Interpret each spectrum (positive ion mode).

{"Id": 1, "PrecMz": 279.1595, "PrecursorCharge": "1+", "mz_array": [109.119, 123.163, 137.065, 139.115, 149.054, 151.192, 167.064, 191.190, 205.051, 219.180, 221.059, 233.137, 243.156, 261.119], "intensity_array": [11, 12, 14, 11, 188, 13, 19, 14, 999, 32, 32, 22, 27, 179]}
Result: Composition C16H23O4+; not identified further. This scan alone may not settle the call. Some main peaks are unassigned, so the spectrum may be mixed. Observed at 10.6 min.

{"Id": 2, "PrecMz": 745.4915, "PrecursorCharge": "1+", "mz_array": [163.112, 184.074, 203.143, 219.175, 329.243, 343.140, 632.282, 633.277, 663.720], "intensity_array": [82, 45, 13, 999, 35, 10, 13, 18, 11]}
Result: Tentatively CC(C)(C)c1cc(O)ccc1Cn1c(=O)n(Cc2cc(C(C)(C)C)c(O)c(C(C)(C)C)c2)c(=O)n(Cc2cc(C(C)(C)C)c(O)c(C(C)(C)C)c2)c1=O or a related isomer (C44H61N3O6, [M+NH4]+). This ion alone may not settle the call. Observed at 11.0 min.
Peak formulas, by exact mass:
- 219.175 = C15H23O+
- 163.112 = C11H15O+

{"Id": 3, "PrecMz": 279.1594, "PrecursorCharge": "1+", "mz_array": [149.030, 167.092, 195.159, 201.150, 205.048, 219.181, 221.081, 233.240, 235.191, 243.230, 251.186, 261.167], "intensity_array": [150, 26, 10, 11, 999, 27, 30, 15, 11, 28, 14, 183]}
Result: Composition C16H23O4+; not identified further. This scan alone may not settle the call. Some main peaks are unassigned, so the spectrum may be mixed. Observed at 10.1 min.

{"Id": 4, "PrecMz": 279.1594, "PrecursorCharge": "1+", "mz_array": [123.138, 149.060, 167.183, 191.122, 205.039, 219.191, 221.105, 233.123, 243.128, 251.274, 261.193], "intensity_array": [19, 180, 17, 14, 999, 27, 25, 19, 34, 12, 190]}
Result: Composition C16H23O4+; not identified further. This scan alone may not settle the call. Some main peaks are unassigned, so the spectrum may be mixed. Observed at 9.6 min.

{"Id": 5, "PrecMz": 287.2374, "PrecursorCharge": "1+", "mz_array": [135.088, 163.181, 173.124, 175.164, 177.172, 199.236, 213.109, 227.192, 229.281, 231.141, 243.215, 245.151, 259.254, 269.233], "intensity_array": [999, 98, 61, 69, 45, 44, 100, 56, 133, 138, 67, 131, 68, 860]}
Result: Composition C20H31O+; not identified further. This scan alone may not settle the call. Observed at 9.8 min.

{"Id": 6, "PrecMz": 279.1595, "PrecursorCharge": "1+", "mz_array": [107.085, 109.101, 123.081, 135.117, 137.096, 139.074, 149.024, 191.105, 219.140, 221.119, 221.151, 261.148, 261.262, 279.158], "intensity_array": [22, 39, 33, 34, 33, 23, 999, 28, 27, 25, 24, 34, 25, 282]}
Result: Likely formula C16H22O4 ([M+H]+, ion C16H23O4+). Likely class: Benzene and substituted derivatives. Observed at 11.1 min.
Candidates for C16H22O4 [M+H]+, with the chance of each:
- 30% Dibutyl phthalate, CCCCOC(=O)c1ccccc1C(=O)OCCCC
- 7% Diisobutyl phthalate, CC(C)COC(=O)c1ccccc1C(=O)OCC(C)C
- 5% MEHP, CCCCC(CC)COC(=O)c1ccccc1C(=O)O
- 58% not listed
Peak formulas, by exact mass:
- 279.158 = precursor
- 149.024 = C8H5O3+

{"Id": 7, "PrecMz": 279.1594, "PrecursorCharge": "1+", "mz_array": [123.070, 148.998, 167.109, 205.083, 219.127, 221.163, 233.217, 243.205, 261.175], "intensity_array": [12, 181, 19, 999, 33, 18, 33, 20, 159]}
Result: Best ion formula, uncertain: C16H23O4+. Some main peaks are unassigned, so the spectrum may be mixed. Observed at 9.7 min.

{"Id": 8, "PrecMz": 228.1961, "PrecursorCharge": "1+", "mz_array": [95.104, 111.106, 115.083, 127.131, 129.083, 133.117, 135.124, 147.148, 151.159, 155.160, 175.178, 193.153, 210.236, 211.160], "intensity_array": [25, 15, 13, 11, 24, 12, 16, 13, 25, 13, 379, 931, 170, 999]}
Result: Best ion formula, uncertain: C13H26NO2+. This scan alone may not settle the call. Some main peaks are unassigned, so the spectrum may be mixed. Observed at 10.1 min.

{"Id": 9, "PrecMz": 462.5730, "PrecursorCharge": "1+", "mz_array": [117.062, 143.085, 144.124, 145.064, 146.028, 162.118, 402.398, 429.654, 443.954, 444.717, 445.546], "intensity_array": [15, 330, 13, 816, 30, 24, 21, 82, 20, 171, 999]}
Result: Losses from the precursor: NH3 to 445.546. Fragments with one fitting formula: 143.085 C11H11+. Observed at 9.7 min.

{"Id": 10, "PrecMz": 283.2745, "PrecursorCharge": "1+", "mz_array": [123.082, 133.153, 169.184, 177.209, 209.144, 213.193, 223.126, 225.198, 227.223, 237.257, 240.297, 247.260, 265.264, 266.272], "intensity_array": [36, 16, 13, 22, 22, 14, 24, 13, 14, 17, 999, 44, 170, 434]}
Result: Best ion formula, uncertain: C17H35N2O+. This scan alone may not settle the call. Observed at 9.7 min.

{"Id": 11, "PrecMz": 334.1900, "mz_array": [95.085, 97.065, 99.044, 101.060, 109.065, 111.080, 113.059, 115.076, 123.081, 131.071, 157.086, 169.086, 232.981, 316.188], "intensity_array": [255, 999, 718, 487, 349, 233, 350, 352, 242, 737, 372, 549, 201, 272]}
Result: Fragments with one fitting formula: 169.086 C9H13O3+, 157.086 C8H13O3+, 131.071 C6H11O3+, 123.081 C8H11O+, 115.076 C6H11O2+, 111.080 C7H11O+, 109.065 C7H9O+, 101.060 C5H9O2+, 99.044 C5H7O2+, 97.065 C6H9O+. Observed at 9.8 min.

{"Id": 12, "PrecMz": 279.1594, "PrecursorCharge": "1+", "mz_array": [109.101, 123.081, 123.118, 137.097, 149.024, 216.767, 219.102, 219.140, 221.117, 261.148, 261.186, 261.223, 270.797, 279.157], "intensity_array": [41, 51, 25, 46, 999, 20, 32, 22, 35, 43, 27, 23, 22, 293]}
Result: Tentatively Dibutyl phthalate, CCCCOC(=O)c1ccccc1C(=O)OCCCC or a related isomer (C16H22O4, [M+H]+). Likely class: Benzene and substituted derivatives. Observed at 10.9 min.
Candidates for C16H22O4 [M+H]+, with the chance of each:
- 50% Dibutyl phthalate, CCCCOC(=O)c1ccccc1C(=O)OCCCC
- 7% Diisobutyl phthalate, CC(C)COC(=O)c1ccccc1C(=O)OCC(C)C
- 5% MEHP, CCCCC(CC)COC(=O)c1ccccc1C(=O)O
- 38% not listed
Peak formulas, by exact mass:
- 279.157 = precursor
- 149.024 = C8H5O3+
- 137.097 = C9H13O+
- 123.081 = C8H11O+
- 109.101 = C8H13+

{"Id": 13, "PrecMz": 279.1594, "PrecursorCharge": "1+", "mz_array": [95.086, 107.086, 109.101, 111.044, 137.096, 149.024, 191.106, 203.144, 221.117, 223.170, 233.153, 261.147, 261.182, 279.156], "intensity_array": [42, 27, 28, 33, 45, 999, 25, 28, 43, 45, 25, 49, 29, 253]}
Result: Likely formula C16H22O4 ([M+H]+, ion C16H23O4+). Likely class: Benzene and substituted derivatives. Observed at 9.6 min.
Candidates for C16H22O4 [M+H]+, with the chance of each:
- 30% Dibutyl phthalate, CCCCOC(=O)c1ccccc1C(=O)OCCCC
- 7% Diisobutyl phthalate, CC(C)COC(=O)c1ccccc1C(=O)OCC(C)C
- 5% MEHP, CCCCC(CC)COC(=O)c1ccccc1C(=O)O
- 58% not listed
Peak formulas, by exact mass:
- 223.170 = C14H23O2+ (loss of C2O2)
- 221.117 = C13H17O3+ (loss of C3H6O)
- 149.024 = C8H5O3+
- 137.096 = C9H13O+
- 95.086 = C7H11+

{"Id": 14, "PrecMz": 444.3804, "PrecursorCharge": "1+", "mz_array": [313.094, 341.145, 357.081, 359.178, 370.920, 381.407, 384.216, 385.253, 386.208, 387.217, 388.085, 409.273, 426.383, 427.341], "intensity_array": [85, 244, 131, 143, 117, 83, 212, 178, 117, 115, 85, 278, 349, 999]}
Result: Likely siloxane background ion. This scan alone may not settle the call. Observed at 10.3 min.

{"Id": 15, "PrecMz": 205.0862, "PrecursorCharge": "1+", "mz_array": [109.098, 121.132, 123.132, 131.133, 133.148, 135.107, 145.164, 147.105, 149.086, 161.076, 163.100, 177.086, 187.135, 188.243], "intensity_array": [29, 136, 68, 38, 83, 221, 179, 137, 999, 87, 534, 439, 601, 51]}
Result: Best ion formula, uncertain: C12H13O3+. This scan alone may not settle the call. Some main peaks are unassigned, so the spectrum may be mixed. Observed at 10.4 min.

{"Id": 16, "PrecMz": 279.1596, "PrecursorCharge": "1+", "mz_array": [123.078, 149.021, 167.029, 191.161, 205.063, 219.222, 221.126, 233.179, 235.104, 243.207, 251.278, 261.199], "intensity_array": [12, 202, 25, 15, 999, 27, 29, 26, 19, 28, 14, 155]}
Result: Composition C16H23O4+; not identified further. This scan alone may not settle the call. Some main peaks are unassigned, so the spectrum may be mixed. Observed at 10.3 min.

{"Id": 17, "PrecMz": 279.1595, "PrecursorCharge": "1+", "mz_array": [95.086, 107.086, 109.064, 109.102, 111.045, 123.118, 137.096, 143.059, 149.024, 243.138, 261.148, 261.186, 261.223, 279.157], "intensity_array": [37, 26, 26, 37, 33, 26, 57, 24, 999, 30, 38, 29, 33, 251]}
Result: Tentatively Dibutyl phthalate, CCCCOC(=O)c1ccccc1C(=O)OCCCC or a related isomer (C16H22O4, [M+H]+). Likely class: Benzene and substituted derivatives. Observed at 10.6 min.
Candidates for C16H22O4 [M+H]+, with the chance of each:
- 50% Dibutyl phthalate, CCCCOC(=O)c1ccccc1C(=O)OCCCC
- 7% Diisobutyl phthalate, CC(C)COC(=O)c1ccccc1C(=O)OCC(C)C
- 5% MEHP, CCCCC(CC)COC(=O)c1ccccc1C(=O)O
- 38% not listed
Peak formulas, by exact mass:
- 279.157 = precursor
- 149.024 = C8H5O3+
- 137.096 = C9H13O+

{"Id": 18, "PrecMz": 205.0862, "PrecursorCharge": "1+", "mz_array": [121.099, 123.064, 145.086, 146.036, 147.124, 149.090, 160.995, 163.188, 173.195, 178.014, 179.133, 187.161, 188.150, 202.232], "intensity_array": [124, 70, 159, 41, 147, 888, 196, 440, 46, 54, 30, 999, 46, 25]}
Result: Best ion formula, uncertain: C12H13O3+. This scan alone may not settle the call. Some main peaks are unassigned, so the spectrum may be mixed. Observed at 9.4 min.

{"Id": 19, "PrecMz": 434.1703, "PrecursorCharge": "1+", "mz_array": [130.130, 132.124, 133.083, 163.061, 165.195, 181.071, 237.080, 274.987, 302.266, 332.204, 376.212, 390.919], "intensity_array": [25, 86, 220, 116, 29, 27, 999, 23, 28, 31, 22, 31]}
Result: Best ion formula, uncertain: C22H26F2N3O2S+. This scan alone may not settle the call. Observed at 10.0 min.

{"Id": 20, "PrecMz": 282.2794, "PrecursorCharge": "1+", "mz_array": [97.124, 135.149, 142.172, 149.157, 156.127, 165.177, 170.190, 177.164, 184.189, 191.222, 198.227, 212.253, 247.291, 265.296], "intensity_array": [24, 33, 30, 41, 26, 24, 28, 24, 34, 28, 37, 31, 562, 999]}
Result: Composition C18H36NO+; not identified further. This scan alone may not settle the call. Some main peaks are unassigned, so the spectrum may be mixed. Observed at 9.5 min.

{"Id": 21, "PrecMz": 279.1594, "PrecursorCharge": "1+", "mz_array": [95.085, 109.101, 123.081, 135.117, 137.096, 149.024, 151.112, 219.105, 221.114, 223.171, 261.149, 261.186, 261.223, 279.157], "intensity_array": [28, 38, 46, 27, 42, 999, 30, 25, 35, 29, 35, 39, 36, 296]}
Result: Tentatively Dibutyl phthalate, CCCCOC(=O)c1ccccc1C(=O)OCCCC or a related isomer (C16H22O4, [M+H]+). Likely class: Benzene and substituted derivatives. Observed at 9.7 min.
Candidates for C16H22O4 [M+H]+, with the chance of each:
- 50% Dibutyl phthalate, CCCCOC(=O)c1ccccc1C(=O)OCCCC
- 7% Diisobutyl phthalate, CC(C)COC(=O)c1ccccc1C(=O)OCC(C)C
- 5% MEHP, CCCCC(CC)COC(=O)c1ccccc1C(=O)O
- 38% not listed
Peak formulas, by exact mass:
- 279.157 = precursor
- 149.024 = C8H5O3+
- 137.096 = C9H13O+
- 123.081 = C8H11O+

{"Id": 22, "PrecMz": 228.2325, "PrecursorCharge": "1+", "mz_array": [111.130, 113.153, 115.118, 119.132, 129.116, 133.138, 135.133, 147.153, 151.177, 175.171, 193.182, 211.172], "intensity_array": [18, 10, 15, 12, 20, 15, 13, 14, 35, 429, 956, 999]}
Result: Composition C14H30NO+; not identified further. This scan alone may not settle the call. Some main peaks are unassigned, so the spectrum may be mixed. Observed at 9.6 min.

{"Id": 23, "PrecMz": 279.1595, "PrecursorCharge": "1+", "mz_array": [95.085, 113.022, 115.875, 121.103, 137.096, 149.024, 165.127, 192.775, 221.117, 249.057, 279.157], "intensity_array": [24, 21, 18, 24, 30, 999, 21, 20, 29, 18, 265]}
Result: Likely formula C16H22O4 ([M+H]+, ion C16H23O4+). Likely class: Benzene and substituted derivatives. Observed at 10.4 min.
Candidates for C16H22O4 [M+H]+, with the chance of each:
- 30% Dibutyl phthalate, CCCCOC(=O)c1ccccc1C(=O)OCCCC
- 11% Diisobutyl phthalate, CC(C)COC(=O)c1ccccc1C(=O)OCC(C)C
- 7% MEHP, CCCCC(CC)COC(=O)c1ccccc1C(=O)O
- 5% Octyl hydrogen phthalate, CCCCCCCCOC(=O)c1ccccc1C(=O)O
- 47% not listed
Peak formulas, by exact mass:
- 279.157 = precursor
- 149.024 = C8H5O3+

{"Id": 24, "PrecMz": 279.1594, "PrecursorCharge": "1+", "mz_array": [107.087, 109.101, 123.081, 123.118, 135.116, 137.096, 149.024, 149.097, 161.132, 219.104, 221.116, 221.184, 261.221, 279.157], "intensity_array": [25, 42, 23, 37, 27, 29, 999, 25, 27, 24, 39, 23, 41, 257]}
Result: Tentatively Dibutyl phthalate, CCCCOC(=O)c1ccccc1C(=O)OCCCC or a related isomer (C16H22O4, [M+H]+). Likely class: Benzene and substituted derivatives. Observed at 10.1 min.
Candidates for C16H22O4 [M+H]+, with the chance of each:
- 51% Dibutyl phthalate, CCCCOC(=O)c1ccccc1C(=O)OCCCC
- 7% Diisobutyl phthalate, CC(C)COC(=O)c1ccccc1C(=O)OCC(C)C
- 5% MEHP, CCCCC(CC)COC(=O)c1ccccc1C(=O)O
- 37% not listed
Peak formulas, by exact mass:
- 279.157 = precursor
- 149.024 = C8H5O3+
- 109.101 = C8H13+

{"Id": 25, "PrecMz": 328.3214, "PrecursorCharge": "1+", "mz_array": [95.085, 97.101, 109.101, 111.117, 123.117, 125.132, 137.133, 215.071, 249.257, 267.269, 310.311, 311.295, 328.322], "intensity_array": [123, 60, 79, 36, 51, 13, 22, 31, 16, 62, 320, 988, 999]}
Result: Likely NAE 18:0, CCCCCCCCCCCCCCCCCC(=O)NCCO or a close isomer (C20H41NO2, [M+H]+). Likely class: Organonitrogen compounds. Observed at 10.8 min.
Candidates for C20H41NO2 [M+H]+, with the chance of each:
- 70% NAE 18:0, CCCCCCCCCCCCCCCCCC(=O)NCCO
- 30% not listed
Peak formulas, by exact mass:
- 328.322 = precursor
- 311.295 = C20H39O2+ (loss of NH3)
- 310.311 = C20H40NO+ (loss of H2O)
- 267.269 = C18H35O+ (loss of C2H7NO)
- 123.117 = C9H15+
- 109.101 = C8H13+
- 97.101 = C7H13+
- 95.085 = C7H11+

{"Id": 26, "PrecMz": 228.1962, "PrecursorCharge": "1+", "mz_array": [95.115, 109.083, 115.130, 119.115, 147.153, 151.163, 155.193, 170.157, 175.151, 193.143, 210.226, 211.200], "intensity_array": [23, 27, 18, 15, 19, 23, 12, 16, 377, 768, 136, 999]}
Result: Best ion formula, uncertain: C13H26NO2+. This scan alone may not settle the call. Some main peaks are unassigned, so the spectrum may be mixed. Observed at 10.3 min.

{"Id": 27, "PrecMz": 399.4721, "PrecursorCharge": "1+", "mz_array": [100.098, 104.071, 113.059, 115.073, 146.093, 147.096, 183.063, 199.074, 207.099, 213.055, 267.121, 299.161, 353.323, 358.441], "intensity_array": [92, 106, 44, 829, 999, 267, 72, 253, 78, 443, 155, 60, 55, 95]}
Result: Fragments with one fitting formula: 146.093 C5H12N3O2+, 104.071 C4H10NO2+. Observed at 10.6 min.

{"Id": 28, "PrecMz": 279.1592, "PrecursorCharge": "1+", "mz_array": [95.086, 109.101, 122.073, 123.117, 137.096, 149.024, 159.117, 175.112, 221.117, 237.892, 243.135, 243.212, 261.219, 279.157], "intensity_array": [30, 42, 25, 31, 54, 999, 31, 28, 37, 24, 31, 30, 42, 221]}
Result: Likely formula C16H22O4 ([M+H]+, ion C16H23O4+). Likely class: Benzene and substituted derivatives. Observed at 10.0 min.
Candidates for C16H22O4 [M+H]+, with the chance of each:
- 30% Dibutyl phthalate, CCCCOC(=O)c1ccccc1C(=O)OCCCC
- 7% Diisobutyl phthalate, CC(C)COC(=O)c1ccccc1C(=O)OCC(C)C
- 5% MEHP, CCCCC(CC)COC(=O)c1ccccc1C(=O)O
- 58% not listed
Peak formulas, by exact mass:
- 279.157 = precursor
- 149.024 = C8H5O3+
- 137.096 = C9H13O+
- 109.101 = C8H13+

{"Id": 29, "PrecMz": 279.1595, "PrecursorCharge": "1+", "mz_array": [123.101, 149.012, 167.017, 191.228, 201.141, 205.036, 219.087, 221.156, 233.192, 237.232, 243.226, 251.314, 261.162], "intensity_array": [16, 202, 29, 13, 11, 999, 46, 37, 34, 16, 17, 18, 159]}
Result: Composition C16H23O4+; not identified further. This scan alone may not settle the call. Some main peaks are unassigned, so the spectrum may be mixed. Observed at 10.4 min.

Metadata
MS platform: LTQ Velos ETD
Method: LC-MS/MS lipidomics, positive mode
Run type: pooled QC
Data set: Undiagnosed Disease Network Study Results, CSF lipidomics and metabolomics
